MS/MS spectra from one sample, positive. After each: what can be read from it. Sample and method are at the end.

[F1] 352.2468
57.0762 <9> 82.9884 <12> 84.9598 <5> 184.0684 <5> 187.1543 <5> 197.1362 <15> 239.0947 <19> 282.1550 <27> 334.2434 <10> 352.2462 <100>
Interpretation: Best ion formula, uncertain: C20H34NO4+. This scan alone may not settle the call. It comes off at 700 s.

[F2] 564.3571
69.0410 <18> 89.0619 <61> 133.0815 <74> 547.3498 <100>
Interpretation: Best ion formula, uncertain: C24H54NO13+. It comes off at 702 s.

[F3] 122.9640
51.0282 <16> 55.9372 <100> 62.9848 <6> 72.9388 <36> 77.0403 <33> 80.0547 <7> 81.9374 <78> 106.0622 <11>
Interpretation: Reads as inorganic or metal-containing ion. Confidence 0.80. It comes off at 705 s.

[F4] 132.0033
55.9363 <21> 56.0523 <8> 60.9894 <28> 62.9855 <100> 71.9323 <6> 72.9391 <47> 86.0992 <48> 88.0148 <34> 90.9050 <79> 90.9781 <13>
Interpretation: Reads as inorganic or metal-containing ion. Confidence 0.80. It comes off at 705 s.

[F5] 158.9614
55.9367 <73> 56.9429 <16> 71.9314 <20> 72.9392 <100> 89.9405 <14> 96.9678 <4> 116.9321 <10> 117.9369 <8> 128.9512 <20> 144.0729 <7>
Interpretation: Reads as inorganic or metal-containing ion. Confidence 0.80. It comes off at 705 s.

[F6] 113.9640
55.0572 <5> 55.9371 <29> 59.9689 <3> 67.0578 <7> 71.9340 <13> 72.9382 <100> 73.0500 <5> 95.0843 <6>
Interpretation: Reads as inorganic or metal-containing ion. Confidence 0.80. It comes off at 706 s.

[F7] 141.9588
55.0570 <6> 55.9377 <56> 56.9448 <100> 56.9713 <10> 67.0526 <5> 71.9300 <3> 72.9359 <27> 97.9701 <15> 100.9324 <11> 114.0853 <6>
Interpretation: Reads as inorganic or metal-containing ion. Confidence 0.80. It comes off at 706 s.

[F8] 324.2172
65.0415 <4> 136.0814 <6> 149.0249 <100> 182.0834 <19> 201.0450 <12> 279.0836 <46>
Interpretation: The ion is C18H30NO4+. This scan alone may not settle the call. It comes off at 707 s.

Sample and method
Source given for the study: vinegar
MS platform: Agilent 5977B,  TripleTOF5600
Material: commercial vinegar
Data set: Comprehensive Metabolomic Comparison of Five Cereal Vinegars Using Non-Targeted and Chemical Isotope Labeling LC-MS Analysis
